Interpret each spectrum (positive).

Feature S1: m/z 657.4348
strong (>30%): 259.1690 [C17H23O2+] 267.1216 [C14H19O5+] 323.1854 [C18H27O5+] 415.1725 [C23H27O7+] 527.2991 [C31H43O7+]
medium (5-30%): 163.1126 203.1010 219.1735 [C15H23O+] 266.9449 267.1655 268.1252 324.1891 379.2466 [C22H35O5+] 416.1795 417.1796 433.1856 [C23H29O8+] 471.2346 [C27H35O7+] 472.2382 489.2413 528.2955 528.3251 583.3600 [C35H51O7+]
Result: [M+H]+ of C39H60O8; best candidate, uncertain: CC(C)(C)c1cc(CCC(=O)OCC(CO)(CO)COC(=O)CCc2cc(C(C)(C)C)c(O)c(C(C)(C)C)c2)cc(C(C)(C)C)c1O. Likely class: Benzene and substituted derivatives. Elutes at 513 s.
Chance of each structure for C39H60O8 [M+H]+: CC(C)(C)c1cc(CCC(=O)OCC(CO)(CO)COC(=O)CCc2cc(C(C)(C)C)c(O)c(C(C)(C)C)c2)cc(C(C)(C)C)c1O (62%); CC(C)(C)c1cc(CCC(=O)OCC(C)(COC(=O)CCc2cc(C(C)(C)C)c(O)c(C(C)(C)C)c2)C(O)O)cc(C(C)(C)C)c1O (7%); something else (31%)

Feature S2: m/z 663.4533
strong (>30%): 439.2034 [C26H32O4P+] 495.2646 [C30H40O4P+] 496.2652 551.3268 [C34H48O4P+] 552.3273 607.3881 [C38H56O4P+] 608.3916
medium (5-30%): 307.1114 [C23H15O+] 363.1725 383.1375 [C22H24O4P+] 438.0343 440.2149 495.3228 497.2692 551.4337 552.3937 553.3345 609.3924 663.4464 [C42H64O4P+ precursor]
weak (<5%): 145.0872 181.1297 418.9907
Result: [M+H]+ of C42H63O4P; best candidate, uncertain: Tris(2,4-di-tert-butylphenyl)phosphate, CC(C)(C)c1ccc(OP(=O)(Oc2ccc(C(C)(C)C)cc2C(C)(C)C)Oc2ccc(C(C)(C)C)cc2C(C)(C)C)c(C(C)(C)C)c1. Likely class: Organic phosphoric acids and derivatives. Elutes at 516 s.
Chance of each structure for C42H63O4P [M+H]+: Tris(2,4-di-tert-butylphenyl)phosphate, CC(C)(C)c1ccc(OP(=O)(Oc2ccc(C(C)(C)C)cc2C(C)(C)C)Oc2ccc(C(C)(C)C)cc2C(C)(C)C)c(C(C)(C)C)c1 (57%); something else (43%)

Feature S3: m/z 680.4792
strong (>30%): 495.2650 [C30H40O4P+] 496.2651 551.3264 [C34H48O4P+] 607.3864 [C38H56O4P+] 608.3955 664.4570
medium (5-30%): 285.8131 439.1982 [C26H32O4P+] 440.2074 495.3448 525.6540 552.3286 552.3756 553.3291 554.3322 583.8958 607.4679 608.5482 662.0752 663.4519 [C42H64O4P+] 664.5123 665.4686
Result: [M+NH4]+ of C42H63O4P; probably Tris(2,4-di-tert-butylphenyl)phosphate, CC(C)(C)c1ccc(OP(=O)(Oc2ccc(C(C)(C)C)cc2C(C)(C)C)Oc2ccc(C(C)(C)C)cc2C(C)(C)C)c(C(C)(C)C)c1 or a near isomer. Likely class: Organic phosphoric acids and derivatives. Elutes at 535 s.
Chance of each structure for C42H63O4P [M+NH4]+: Tris(2,4-di-tert-butylphenyl)phosphate, CC(C)(C)c1ccc(OP(=O)(Oc2ccc(C(C)(C)C)cc2C(C)(C)C)Oc2ccc(C(C)(C)C)cc2C(C)(C)C)c(C(C)(C)C)c1 (41%); something else (59%)

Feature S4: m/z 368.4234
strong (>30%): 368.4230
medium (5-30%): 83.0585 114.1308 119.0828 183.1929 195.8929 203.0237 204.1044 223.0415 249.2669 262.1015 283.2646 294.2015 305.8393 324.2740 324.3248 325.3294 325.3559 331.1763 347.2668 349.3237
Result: Tentative composition C25H54N+. This scan alone may not settle the call. Much of the strong signal is not assigned to this ion. Elutes at 541 s.

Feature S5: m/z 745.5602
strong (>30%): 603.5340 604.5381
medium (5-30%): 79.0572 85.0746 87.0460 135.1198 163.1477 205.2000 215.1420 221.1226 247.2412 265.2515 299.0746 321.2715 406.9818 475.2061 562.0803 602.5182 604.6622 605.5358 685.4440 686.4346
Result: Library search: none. No confident formula. By mass alone: 163.1477 C12H19+, 85.0746 C4H9N2+. Elutes at 547 s.

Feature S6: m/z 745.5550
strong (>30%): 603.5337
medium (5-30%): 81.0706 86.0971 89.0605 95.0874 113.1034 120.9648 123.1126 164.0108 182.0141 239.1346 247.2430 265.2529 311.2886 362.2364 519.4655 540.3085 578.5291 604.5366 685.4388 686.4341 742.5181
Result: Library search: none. No confident formula. By mass alone: 89.0605 C4H9O2+, 86.0971 C5H12N+, 81.0706 C6H9+. Elutes at 569 s.

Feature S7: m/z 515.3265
strong (>30%): 291.0752 [C15H16O4P+] 347.1388 [C19H24O4P+] 403.1995 [C23H32O4P+] 459.2647 [C27H40O4P+]
medium (5-30%): 104.0650 105.0773 139.0141 [C3H8O4P+] 147.1152 [C11H15+] 197.0316 197.1131 215.0466 223.1124 [C16H15O+] 253.0954 256.2587 292.0790 293.0565 296.3291 330.1347 348.1429 403.0535 404.2034 460.2648
Result: Likely formula C31H47O4P ([M+H]+, ion C31H48O4P+). Elutes at 576 s.
Chance of each structure for C31H47O4P [M+H]+: CC(=O)CP(=O)(Oc1ccc(C(C)(C)C)cc1C(C)(C)C)Oc1ccc(C(C)(C)C)cc1C(C)(C)C (in silico) (6%); CC(C)(C)c1cc2c(c(C(C)(C)C)c1)OP(=O)(O)Oc1c(cc(C(C)(C)C)cc1C(C)(C)C)CCC2 (6%); something else (88%)

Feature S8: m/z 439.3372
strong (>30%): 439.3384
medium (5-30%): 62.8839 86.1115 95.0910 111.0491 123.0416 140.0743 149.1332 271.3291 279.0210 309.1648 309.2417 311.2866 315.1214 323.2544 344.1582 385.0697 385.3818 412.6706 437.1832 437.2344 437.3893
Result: Tentative composition C24H48NaO5+. This ion alone may not settle the call. Elutes at 581 s.

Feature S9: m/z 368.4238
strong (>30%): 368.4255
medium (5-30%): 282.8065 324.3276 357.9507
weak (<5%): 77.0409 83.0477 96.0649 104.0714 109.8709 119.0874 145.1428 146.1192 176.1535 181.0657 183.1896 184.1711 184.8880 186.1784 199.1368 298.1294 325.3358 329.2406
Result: Tentative composition C25H54N+. This scan alone may not settle the call. Elutes at 592 s.

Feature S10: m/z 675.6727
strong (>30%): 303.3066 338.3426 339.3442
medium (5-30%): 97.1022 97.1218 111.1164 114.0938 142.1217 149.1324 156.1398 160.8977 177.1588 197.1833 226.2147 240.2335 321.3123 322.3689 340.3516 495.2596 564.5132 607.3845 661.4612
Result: Possibly a dimer of the ion at 338.3426. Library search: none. No confident formula. By mass alone: 149.1324 C11H17+, 111.1164 C8H15+, 97.1022 C7H13+. Elutes at 596 s.

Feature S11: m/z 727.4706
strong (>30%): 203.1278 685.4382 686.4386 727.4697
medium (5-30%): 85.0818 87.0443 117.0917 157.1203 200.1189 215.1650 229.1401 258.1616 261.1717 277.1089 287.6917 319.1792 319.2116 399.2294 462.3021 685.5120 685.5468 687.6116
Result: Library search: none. No confident formula. By mass alone: 117.0917 C6H13O2+, 87.0443 C4H7O2+. Elutes at 602 s.

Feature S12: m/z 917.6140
strong (>30%): 259.1691 [C17H23O2+] 415.1754 [C23H27O7+] 416.1801 471.2371 [C27H35O7+] 472.2360 527.2980 [C31H43O7+] 528.2998 581.2382 [C32H37O10+] 582.2439 619.2881 [C36H43O9+] 637.2935 [C36H45O10+] 693.3691 694.3814 731.4238
medium (5-30%): 260.1705 583.3708 620.2806 639.4224 [C39H59O7+] 675.3583 731.4885 [C46H67O7+] 732.4150 750.4211
Result: [M+H]+ of C56H84O10; best candidate, uncertain: CC(C)(C)c1cc(CCC(=O)OCC(CO)(COC(=O)CCc2cc(C(C)(C)C)c(O)c(C(C)(C)C)c2)COC(=O)CCc2cc(C(C)(C)C)c(O)c(C(C)(C)C)c2)cc(C(C)(C)C)c1O. This scan alone may not settle the call. Elutes at 608 s.
Chance of each structure for C56H84O10 [M+H]+: CC(C)(C)c1cc(CCC(=O)OCC(CO)(COC(=O)CCc2cc(C(C)(C)C)c(O)c(C(C)(C)C)c2)COC(=O)CCc2cc(C(C)(C)C)c(O)c(C(C)(C)C)c2)cc(C(C)(C)C)c1O (68%); something else (32%)

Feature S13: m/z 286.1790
strong (>30%): 175.0626 186.0544 [C11H8NO2+] 284.3323
medium (5-30%): 80.0534 103.0537 [C8H7+] 115.1569 117.0568 146.0590 [C9H8NO+] 147.0665 149.1286 159.0673 174.0542 [C10H8NO2+] 187.0614 188.0690 [C11H10NO2+] 188.0955 192.0557 200.0659 202.0882 214.0931 230.1847 284.2893 286.1758 [C18H24NO2+ precursor]
Result: Likely formula C18H23NO2 ([M+H]+, ion C18H24NO2+). Elutes at 618 s.
Chance of each structure for C18H23NO2 [M+H]+: 1-hydroxy-2-(non-1-en-1-yl)quinolin-4-one, CCCCCCCC=Cc1cc(=O)c2ccccc2n1O (29%); something else (71%)

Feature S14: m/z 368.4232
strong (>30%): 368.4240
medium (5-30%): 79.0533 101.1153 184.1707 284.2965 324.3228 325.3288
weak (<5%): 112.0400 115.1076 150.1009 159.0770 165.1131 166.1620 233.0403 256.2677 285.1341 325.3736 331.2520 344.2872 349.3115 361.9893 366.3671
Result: Tentative composition C25H54N+. This scan alone may not settle the call. Elutes at 624 s.

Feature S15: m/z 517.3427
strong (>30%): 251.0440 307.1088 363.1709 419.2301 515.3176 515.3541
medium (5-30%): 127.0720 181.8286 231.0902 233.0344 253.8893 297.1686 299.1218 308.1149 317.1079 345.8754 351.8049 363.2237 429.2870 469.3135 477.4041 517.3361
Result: The ion is C31H50O4P+. This scan alone may not settle the call. Elutes at 625 s.

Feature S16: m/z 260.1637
strong (>30%): 175.0634 260.1644 [C16H22NO2+ precursor]
medium (5-30%): 68.0805 91.0525 118.0658 [C8H8N+] 130.0678 132.0831 135.1103 146.0609 [C9H8NO+] 146.9662 147.0685 159.0623 161.0971 162.0516 176.0621 177.0685 183.0963 186.0563 188.0688 [C11H10NO2+] 189.0795 190.0746 211.8333
Result: Likely formula C16H21NO2 ([M+H]+, ion C16H22NO2+). This scan alone may not settle the call. Elutes at 627 s.
Chance of each structure for C16H21NO2 [M+H]+: 2-heptyl-3-hydroxy-4(1H)-Quinolone, CCCCCCCc1nc2ccccc2c(O)c1O (18%); something else (82%)

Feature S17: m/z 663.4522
strong (>30%): 551.3294 [C34H48O4P+] 552.3347 607.3899 [C38H56O4P+] 608.3943 663.4539 [C42H64O4P+ precursor]
medium (5-30%): 117.0909 124.0825 153.1265 [C10H17O+] 216.9199 279.2272 381.2721 401.2530 431.2995 439.2037 [C26H32O4P+] 469.3723 495.2639 [C30H40O4P+] 496.2640 510.5576 607.1755 609.4040 [C38H58O4P+] 661.1698 661.4250
Result: Likely formula C42H63O4P ([M+H]+, ion C42H64O4P+). Likely class: Organic phosphoric acids and derivatives. Elutes at 629 s.
Chance of each structure for C42H63O4P [M+H]+: Tris(2,4-di-tert-butylphenyl)phosphate, CC(C)(C)c1ccc(OP(=O)(Oc2ccc(C(C)(C)C)cc2C(C)(C)C)Oc2ccc(C(C)(C)C)cc2C(C)(C)C)c(C(C)(C)C)c1 (43%); tris(2,6-ditert-butylphenyl) phosphate, CC(C)(C)c1cccc(C(C)(C)C)c1OP(=O)(Oc1c(C(C)(C)C)cccc1C(C)(C)C)Oc1c(C(C)(C)C)cccc1C(C)(C)C (7%); something else (50%)

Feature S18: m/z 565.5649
strong (>30%): 282.2772 [C18H36NO+] 310.3098 [C20H40NO+]
medium (5-30%): 95.0834 121.0980 [C4H13N2O2+] 129.0720 184.8893 196.8178 281.2950 [C18H37N2+] 282.8196 283.2817 284.2858 299.3046 [C18H39N2O+] 309.2035 309.3678 310.2356 311.3122 327.3329 328.3398 547.5585 [C36H71N2O+] 561.7723 563.3621 565.5663 [C36H73N2O2+ precursor]
Result: Tentative composition C36H73N2O2+. Elutes at 629 s.
Chance of each structure for C36H72N2O2 [M+H]+: N-[2-(hexadecanoylamino)ethyl]octadecanamide, CCCCCCCCCCCCCCCCCC(=O)NCCNC(=O)CCCCCCCCCCCCCCC (20%); N-[4-(hexadecanoylamino)butyl]hexadecanamide, CCCCCCCCCCCCCCCC(=O)NCCCCNC(=O)CCCCCCCCCCCCCCC (7%); something else (73%)

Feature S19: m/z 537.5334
strong (>30%): 282.2786 [C18H36NO+] 283.2836
medium (5-30%): 95.0834 107.9642 151.1502 181.0842 184.8893 219.1664 227.0287 239.2356 [C16H31O+] 243.1193 247.1311 254.2411 284.2849 295.9193 299.3042 [C18H39N2O+] 300.3015 327.1084 355.0740 400.2392 486.0693 489.7933
Result: Tentative composition C34H69N2O2+. Likely class: Fatty Acyls. Elutes at 631 s.
Chance of each structure for C34H68N2O2 [M+H]+: N-[2-(hexadecanoylamino)ethyl]hexadecanamide, CCCCCCCCCCCCCCCC(=O)NCCNC(=O)CCCCCCCCCCCCCCC (20%); 2-hexyl-N-[2-(2-hexyldecanoylamino)ethyl]decanamide, CCCCCCCCC(CCCCCC)C(=O)NCCNC(=O)C(CCCCCC)CCCCCCCC (4%); something else (76%)

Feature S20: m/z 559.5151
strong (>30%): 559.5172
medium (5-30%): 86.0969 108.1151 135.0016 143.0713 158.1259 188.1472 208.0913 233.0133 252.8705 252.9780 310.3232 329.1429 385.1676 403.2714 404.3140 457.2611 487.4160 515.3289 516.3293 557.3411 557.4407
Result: Tentative composition C34H68N2NaO2+. This ion alone may not settle the call. Elutes at 632 s.

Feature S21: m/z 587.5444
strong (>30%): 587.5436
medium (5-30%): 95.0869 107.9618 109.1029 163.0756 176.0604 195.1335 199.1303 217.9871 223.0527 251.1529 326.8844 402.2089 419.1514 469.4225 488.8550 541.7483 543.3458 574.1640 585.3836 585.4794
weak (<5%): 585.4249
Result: Tentative composition C36H72N2NaO2+. This ion alone may not settle the call. Elutes at 633 s.

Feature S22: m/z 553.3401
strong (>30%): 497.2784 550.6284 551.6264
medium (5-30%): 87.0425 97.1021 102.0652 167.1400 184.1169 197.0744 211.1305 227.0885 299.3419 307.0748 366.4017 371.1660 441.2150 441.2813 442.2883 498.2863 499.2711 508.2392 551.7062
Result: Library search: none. No confident formula. Mass differences fit C4H8 to 497.2784. By mass alone: 97.1021 C7H13+, 87.0425 C4H7O2+. Elutes at 636 s.

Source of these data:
Sample origin: Staphylococcus aureus
Mass spectrometer: maXis
Preparation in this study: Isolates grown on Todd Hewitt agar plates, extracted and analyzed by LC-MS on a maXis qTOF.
Medium: Todd Hewitt agar
Material: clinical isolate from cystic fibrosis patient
Project: CF Strains Todd Hewitt Agar
